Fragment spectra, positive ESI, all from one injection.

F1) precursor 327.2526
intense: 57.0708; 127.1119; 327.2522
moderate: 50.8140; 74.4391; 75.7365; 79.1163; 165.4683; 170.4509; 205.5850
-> Tentative composition C19H35O4+. (p = 0.81). RT 24.9 min.

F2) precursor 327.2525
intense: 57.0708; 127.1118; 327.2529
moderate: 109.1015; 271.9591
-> Main product ions: 127.1118 C8H15O+, 109.1015 C8H13+, 57.0708 C4H9+. Tentative composition C19H35O4+. RT 25.1 min.

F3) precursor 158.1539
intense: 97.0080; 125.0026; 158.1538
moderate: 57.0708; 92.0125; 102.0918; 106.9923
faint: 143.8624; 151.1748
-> Neutral losses: C4H8 to 102.0918. C9H20NO+; most likely C9H19NO as [M+H]+. No structure assigned. RT 24.9 min.

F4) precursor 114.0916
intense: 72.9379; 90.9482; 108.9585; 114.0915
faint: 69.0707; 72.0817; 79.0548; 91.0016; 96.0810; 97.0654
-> Tentative composition C6H12NO+. Much of the strong signal is not assigned to this ion. RT 25.1 min.

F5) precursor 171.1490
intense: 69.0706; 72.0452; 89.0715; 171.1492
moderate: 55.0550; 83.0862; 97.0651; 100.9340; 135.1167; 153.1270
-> Assigned ions: 89.0715 C3H9N2O+, 72.0452 C3H6NO+. Tentatively 3-Cyclohexyl-1,1-dimethylurea, CN(C)C(=O)NC1CCCCC1 (C9H18N2O, [M+H]+). (p = 0.60). RT 25.1 min.
Chance of each structure for C9H18N2O [M+H]+: 0.60 3-Cyclohexyl-1,1-dimethylurea, CN(C)C(=O)NC1CCCCC1 | 0.40 none of these

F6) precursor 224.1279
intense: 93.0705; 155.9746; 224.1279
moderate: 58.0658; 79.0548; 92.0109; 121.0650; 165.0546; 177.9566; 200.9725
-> Neutral losses: C3H9N to 165.0546. Fragment formulas: 165.0546 C9H9O3+, 121.0650 C8H9O+, 93.0705 C7H9+, 79.0548 C6H7+, 58.0658 C3H8N+. Tentative composition C12H18NO3+. RT 25.0 min.

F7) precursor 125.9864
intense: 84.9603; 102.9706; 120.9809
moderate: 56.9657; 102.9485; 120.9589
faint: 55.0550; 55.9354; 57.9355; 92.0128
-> Reads as inorganic or metal-containing ion. (p = 0.80). RT 25.0 min.

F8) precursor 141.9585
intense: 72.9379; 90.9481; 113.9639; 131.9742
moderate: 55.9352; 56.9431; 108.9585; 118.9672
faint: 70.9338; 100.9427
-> Reads as inorganic or metal-containing ion. (p = 0.80). RT 25.0 min.

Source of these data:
MS platform: Q Exactive
Method: iterative inclusion list acquisition
Run type: pooled QC
Project: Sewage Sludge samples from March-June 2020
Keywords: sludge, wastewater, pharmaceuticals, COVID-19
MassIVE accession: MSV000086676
